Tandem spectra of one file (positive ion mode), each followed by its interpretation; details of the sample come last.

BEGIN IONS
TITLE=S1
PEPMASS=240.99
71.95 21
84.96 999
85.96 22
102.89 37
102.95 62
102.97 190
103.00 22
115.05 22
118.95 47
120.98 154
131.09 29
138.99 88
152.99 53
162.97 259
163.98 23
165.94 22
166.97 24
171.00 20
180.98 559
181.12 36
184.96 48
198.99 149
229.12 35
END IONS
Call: Likely inorganic or metal-containing ion. (p = 0.80). tR 208 s.

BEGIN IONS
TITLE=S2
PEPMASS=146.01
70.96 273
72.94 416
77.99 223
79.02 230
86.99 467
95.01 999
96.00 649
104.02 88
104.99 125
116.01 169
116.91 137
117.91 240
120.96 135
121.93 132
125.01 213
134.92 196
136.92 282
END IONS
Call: Likely inorganic or metal-containing ion. A better scan would help confirm this. (p = 0.76). tR 196 s.

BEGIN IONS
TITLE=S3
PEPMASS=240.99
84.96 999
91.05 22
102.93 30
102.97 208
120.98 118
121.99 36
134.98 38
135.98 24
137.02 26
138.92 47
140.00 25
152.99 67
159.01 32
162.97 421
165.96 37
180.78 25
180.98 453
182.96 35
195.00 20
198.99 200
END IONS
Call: Likely inorganic or metal-containing ion. (p = 0.80). tR 196 s.

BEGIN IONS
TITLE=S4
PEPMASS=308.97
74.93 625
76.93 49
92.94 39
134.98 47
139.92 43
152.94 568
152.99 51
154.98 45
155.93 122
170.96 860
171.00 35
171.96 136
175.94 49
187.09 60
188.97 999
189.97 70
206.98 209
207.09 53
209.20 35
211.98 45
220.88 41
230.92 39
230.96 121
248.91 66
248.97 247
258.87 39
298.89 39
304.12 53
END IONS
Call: Likely inorganic or metal-containing ion. (p = 0.80). tR 196 s.

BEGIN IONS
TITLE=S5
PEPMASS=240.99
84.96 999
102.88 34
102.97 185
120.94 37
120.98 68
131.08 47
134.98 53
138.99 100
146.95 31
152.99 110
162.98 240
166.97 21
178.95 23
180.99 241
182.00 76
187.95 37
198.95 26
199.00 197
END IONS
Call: Likely inorganic or metal-containing ion. (p = 0.80). tR 209 s.

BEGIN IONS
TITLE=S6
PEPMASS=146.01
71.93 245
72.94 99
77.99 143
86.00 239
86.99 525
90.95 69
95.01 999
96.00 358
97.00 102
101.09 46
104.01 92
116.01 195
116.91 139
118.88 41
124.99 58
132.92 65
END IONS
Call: Likely inorganic or metal-containing ion. A better scan would help confirm this. (p = 0.77). tR 197 s.

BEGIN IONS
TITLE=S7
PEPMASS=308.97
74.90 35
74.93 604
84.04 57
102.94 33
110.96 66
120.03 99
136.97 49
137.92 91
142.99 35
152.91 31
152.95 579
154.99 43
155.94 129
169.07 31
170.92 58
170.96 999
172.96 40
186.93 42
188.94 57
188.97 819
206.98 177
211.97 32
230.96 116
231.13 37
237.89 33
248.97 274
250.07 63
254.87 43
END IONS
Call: Likely inorganic or metal-containing ion. (p = 0.80). tR 203 s.

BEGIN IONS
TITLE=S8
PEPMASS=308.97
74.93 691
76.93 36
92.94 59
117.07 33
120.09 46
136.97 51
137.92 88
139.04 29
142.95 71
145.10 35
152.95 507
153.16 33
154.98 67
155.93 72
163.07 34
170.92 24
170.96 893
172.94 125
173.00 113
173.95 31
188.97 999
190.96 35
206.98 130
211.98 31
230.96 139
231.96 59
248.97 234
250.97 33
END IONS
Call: Likely inorganic or metal-containing ion. (p = 0.80). tR 208 s.

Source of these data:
Mass spectrometer: Maxis II HD Bruker q-TOF
Run type: standard
Project: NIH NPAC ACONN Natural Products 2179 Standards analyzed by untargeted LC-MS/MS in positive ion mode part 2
